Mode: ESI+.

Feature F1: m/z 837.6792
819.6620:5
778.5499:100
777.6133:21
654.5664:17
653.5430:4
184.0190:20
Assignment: Tentative composition C49H94N2O6P+. A better scan would help confirm this. Much of the strong signal is not assigned to this ion. It comes off at 22.5 min.

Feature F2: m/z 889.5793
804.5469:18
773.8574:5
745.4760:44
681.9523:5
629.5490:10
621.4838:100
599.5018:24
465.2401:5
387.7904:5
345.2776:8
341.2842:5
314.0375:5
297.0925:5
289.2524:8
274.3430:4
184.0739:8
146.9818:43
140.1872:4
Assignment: A weak lead: PI 38:3, C47H85O13P, [M+H]+. A better scan would help confirm this. It comes off at 18.0 min.
Annotated peaks: 629.5490 C41H73O4+; 621.4838 C34H70O7P+; 599.5018 C39H67O4+; 465.2401 C25H38O6P+; 345.2776 C23H37O2+; 341.2842 C24H37O+; 289.2524 C20H33O+

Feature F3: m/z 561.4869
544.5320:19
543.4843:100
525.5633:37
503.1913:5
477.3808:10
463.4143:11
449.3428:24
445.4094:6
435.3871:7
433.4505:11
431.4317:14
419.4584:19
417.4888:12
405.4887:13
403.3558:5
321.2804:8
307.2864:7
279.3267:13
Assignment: Tentative composition C36H65O4+. It comes off at 13.6 min.

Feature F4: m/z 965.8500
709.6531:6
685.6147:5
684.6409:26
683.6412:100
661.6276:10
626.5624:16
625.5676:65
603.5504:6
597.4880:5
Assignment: Composition C61H114NaO6+; not identified further. A better scan would help confirm this. It comes off at 30.0 min.

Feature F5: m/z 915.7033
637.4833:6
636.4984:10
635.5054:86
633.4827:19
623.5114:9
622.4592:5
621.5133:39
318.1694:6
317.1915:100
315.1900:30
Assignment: Tentative composition C57H96NaO7+. This ion alone may not settle the call. It comes off at 25.9 min.

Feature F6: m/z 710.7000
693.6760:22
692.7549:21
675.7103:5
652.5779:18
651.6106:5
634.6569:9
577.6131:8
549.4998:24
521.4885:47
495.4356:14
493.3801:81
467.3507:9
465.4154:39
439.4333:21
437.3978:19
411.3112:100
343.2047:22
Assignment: Tentative composition C45H92NO4+. Much of the strong signal is not assigned to this ion. It comes off at 25.4 min.

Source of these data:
Species: Homo sapiens
Mass spectrometer: LTQ Velos ETD
This injection: method: LC-MS/MS lipidomics, positive mode; material: blood plasma; clinical group: undiagnosed disease network participant (proband or relative)
Data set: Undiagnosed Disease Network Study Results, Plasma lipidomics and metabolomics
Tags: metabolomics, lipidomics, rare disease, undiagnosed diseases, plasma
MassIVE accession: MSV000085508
